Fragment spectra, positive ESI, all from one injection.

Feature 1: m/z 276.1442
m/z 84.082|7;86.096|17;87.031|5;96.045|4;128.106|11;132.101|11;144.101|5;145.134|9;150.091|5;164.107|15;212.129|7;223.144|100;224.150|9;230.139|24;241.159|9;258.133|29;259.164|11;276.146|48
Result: Composition C12H22NO6+; not identified further. This scan alone may not settle the call. Retention time: 34 s.

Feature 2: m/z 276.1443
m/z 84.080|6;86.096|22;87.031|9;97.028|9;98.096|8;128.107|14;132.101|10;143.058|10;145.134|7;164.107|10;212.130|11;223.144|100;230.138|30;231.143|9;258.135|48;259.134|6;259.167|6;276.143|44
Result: Composition C12H22NO6+; not identified further. This scan alone may not settle the call. Retention time: 35 s.

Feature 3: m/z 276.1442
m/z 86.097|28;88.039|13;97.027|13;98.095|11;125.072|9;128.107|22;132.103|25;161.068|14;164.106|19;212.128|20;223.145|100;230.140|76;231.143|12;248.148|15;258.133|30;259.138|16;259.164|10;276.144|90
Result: Composition C12H22NO6+; not identified further. This scan alone may not settle the call. Retention time: 36 s.

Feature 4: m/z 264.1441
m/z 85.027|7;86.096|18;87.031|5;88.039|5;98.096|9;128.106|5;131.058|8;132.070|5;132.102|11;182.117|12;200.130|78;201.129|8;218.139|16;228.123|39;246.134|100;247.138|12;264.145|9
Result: Likely formula C11H21NO6 ([M+H]+, ion C11H22NO6+). Retention time: 36 s.

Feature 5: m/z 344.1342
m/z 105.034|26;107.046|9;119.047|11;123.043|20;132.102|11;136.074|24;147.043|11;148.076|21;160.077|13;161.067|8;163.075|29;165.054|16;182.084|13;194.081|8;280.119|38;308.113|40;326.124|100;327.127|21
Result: Composition C15H22NO8+; not identified further. Retention time: 36 s.

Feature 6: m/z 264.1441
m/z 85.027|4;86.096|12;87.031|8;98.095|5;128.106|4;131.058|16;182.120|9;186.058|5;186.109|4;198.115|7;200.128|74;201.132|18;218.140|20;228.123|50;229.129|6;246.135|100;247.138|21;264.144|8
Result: Composition C11H22NO6+; not identified further. This scan alone may not settle the call. Retention time: 37 s.

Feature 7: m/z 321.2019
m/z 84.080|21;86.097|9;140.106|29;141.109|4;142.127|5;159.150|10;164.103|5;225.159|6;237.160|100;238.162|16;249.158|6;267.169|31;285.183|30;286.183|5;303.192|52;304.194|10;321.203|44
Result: Composition C14H29N2O6+; not identified further. This scan alone may not settle the call. Retention time: 38 s.

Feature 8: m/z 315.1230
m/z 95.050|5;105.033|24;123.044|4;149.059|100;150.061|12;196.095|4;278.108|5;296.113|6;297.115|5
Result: Tentatively Diethylene glycol dibenzoate, O=C(OCCOCCOC(=O)c1ccccc1)c1ccccc1 (C18H18O5, [M+H]+). This scan alone may not settle the call. (p = 0.56). Retention time: 38 s.
Peak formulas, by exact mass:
  149.059 = C9H9O2+
  123.044 = C7H7O2+
  105.033 = C7H5O+
  95.050 = C6H7O+
Possible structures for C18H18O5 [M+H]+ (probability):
  Diethylene glycol dibenzoate, O=C(OCCOCCOC(=O)c1ccccc1)c1ccccc1 (56%)
  2,2'-[Oxybis(2,1-ethanediyloxy)]dibenzaldehyde, O=Cc1ccccc1OCCOCCOc1ccccc1C=O (6%)
  other (38%)

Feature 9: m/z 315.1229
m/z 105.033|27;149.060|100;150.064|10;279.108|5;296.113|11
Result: Tentatively Diethylene glycol dibenzoate, O=C(OCCOCCOC(=O)c1ccccc1)c1ccccc1 (C18H18O5, [M+H]+). This scan alone may not settle the call. (p = 0.56). Retention time: 40 s.
Peak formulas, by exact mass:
  149.060 = C9H9O2+
  105.033 = C7H5O+
Possible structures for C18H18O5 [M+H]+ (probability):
  Diethylene glycol dibenzoate, O=C(OCCOCCOC(=O)c1ccccc1)c1ccccc1 (56%)
  2,2'-[Oxybis(2,1-ethanediyloxy)]dibenzaldehyde, O=Cc1ccccc1OCCOCCOc1ccccc1C=O (6%)
  other (38%)

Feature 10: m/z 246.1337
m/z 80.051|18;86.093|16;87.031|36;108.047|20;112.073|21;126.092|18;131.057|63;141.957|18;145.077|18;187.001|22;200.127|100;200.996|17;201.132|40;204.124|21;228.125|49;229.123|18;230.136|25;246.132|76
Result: Likely formula C11H19NO5 ([M+H]+, ion C11H20NO5+). Retention time: 41 s.

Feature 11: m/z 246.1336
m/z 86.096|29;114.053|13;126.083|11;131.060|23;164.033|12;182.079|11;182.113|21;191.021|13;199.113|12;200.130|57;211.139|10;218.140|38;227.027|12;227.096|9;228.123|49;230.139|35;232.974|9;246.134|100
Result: Likely formula C11H19NO5 ([M+H]+, ion C11H20NO5+). Retention time: 41 s.

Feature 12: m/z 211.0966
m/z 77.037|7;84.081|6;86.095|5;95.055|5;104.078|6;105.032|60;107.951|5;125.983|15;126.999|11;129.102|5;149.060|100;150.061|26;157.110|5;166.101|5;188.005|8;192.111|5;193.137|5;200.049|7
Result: Composition C11H15O4+; not identified further. This scan alone may not settle the call. Retention time: 41 s.

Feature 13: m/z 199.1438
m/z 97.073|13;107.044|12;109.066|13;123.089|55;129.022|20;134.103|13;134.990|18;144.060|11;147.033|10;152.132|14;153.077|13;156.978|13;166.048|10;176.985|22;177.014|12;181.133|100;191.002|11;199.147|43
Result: Best ion formula, uncertain: C10H19N2O2+. Some main peaks are unassigned, so the spectrum may be mixed. Retention time: 42 s.

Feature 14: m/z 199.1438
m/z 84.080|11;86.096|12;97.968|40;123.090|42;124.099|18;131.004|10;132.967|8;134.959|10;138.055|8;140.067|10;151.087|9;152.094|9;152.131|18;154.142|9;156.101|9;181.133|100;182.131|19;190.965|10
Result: Precursor loses H2O to 181.133. Small ions: 156.101 C8H14NO2+, 86.096 C5H12N+. Retention time: 42 s.

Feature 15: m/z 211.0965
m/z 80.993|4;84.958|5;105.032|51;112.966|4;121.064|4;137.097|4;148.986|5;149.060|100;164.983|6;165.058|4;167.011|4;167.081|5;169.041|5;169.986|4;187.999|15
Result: Likely formula C11H14O4 ([M+H]+, ion C11H15O4+). (p = 0.84). Retention time: 43 s.
Peak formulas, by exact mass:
  149.060 = C9H9O2+ (loss of C2H6O2)
  121.064 = C8H9O+ (loss of C3H6O3)
  105.032 = C7H5O+

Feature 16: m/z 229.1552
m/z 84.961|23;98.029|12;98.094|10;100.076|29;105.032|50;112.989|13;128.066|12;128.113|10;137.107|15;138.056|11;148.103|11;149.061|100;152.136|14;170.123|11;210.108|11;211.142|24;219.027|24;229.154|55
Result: Small ions: 137.107 C8H13N2+. Retention time: 43 s.

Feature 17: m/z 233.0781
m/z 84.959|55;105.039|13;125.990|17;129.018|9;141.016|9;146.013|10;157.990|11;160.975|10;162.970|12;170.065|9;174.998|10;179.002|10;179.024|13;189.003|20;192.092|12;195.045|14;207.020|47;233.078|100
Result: Composition C11H14NaO4+; not identified further. Another ion of the same compound would help confirm this. Some main peaks are unassigned, so the spectrum may be mixed. Retention time: 44 s.

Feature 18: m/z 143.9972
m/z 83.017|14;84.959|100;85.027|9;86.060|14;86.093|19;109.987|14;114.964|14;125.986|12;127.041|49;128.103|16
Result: Precursor loses H2O to 125.986. Retention time: 45 s.

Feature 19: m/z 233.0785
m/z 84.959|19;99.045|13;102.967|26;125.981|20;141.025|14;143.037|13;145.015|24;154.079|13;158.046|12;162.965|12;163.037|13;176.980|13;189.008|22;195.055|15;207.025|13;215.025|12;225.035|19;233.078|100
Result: Composition C11H14NaO4+; not identified further. Another ion of the same compound would help confirm this. Some main peaks are unassigned, so the spectrum may be mixed. Retention time: 46 s.

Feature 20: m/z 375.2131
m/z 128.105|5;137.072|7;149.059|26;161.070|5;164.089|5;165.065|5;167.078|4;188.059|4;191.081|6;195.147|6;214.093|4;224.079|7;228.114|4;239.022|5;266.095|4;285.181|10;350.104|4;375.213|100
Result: Small ions: 165.065 C8H9N2O2+, 161.070 C9H9N2O+. Retention time: 46 s.

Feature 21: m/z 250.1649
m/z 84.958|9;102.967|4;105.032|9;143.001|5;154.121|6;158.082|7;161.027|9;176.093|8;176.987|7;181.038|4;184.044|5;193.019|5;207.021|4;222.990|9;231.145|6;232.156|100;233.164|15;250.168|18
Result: Best ion formula, uncertain: C11H24NO5+. This scan alone may not settle the call. Retention time: 47 s.

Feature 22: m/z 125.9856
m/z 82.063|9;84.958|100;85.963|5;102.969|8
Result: Reads as inorganic or metal-containing ion. (p = 0.80). Retention time: 48 s.

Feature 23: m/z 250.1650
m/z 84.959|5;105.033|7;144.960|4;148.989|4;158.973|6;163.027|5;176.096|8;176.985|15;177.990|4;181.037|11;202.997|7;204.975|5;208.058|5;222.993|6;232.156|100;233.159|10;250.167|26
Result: Best ion formula, uncertain: C11H24NO5+. Retention time: 48 s.

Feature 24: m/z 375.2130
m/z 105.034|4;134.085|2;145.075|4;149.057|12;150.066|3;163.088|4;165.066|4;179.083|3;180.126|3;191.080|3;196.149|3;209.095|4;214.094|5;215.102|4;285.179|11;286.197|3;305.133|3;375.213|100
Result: Small ions: 145.075 C9H9N2+. Retention time: 51 s.

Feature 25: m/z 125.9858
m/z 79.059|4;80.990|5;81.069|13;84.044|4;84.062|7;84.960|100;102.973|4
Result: Probably not a sample metabolite as such: calcium adduct ion, CaC3H4NO2+. (p = 0.65). Retention time: 51 s.

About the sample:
Sample origin: Homo sapiens
Instrument: maXis
Material: stool
Extract: 90% EtOH
Clinical group: vaginal birth
Treatment: antibiotic use within <6 months
Dataset: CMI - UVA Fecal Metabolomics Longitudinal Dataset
